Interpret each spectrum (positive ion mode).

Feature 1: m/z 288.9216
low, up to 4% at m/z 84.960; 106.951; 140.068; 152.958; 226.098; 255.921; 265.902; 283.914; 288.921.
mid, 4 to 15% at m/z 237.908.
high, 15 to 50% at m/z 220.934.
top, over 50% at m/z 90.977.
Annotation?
Likely inorganic or metal-containing ion. Eluted at 0.8 min.

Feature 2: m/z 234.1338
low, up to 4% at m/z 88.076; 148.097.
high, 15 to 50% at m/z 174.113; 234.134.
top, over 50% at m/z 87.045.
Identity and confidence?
Tentatively 2-[2-acetyloxyethyl(2-hydroxyethyl)amino]ethyl acetate, CC(=O)OCCN(CCO)CCOC(C)=O (C10H19NO5, [M+H]+). Likely class: Carboxylic acids and derivatives. Eluted at 0.7 min.
Candidates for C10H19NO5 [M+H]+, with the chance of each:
- 2-[2-acetyloxyethyl(2-hydroxyethyl)amino]ethyl acetate, CC(=O)OCCN(CCO)CCOC(C)=O: 64%
- other: 36%
Peak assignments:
- 234.134 precursor
- 174.113 C8H16NO3+ (C2H4O2 lost)
- 87.045 C4H7O2+

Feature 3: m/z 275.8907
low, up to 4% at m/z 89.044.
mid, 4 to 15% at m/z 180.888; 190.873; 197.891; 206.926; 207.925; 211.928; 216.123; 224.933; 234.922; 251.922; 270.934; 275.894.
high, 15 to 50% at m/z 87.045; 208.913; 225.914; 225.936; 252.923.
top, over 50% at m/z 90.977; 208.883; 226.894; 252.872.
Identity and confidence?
Likely inorganic or metal-containing ion. Eluted at 0.7 min.

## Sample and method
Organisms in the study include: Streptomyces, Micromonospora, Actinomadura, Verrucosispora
Mass spectrometer: Q Exactive
Study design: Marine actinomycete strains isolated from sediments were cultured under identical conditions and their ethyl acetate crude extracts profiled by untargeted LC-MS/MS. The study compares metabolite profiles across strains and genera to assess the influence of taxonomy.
Sample: method: Q Exactive, C18, positive mode; extract: ethyl acetate; strain: PTE-080; material: bacterial culture crude extract; time: 7 days; medium: medium A1
Data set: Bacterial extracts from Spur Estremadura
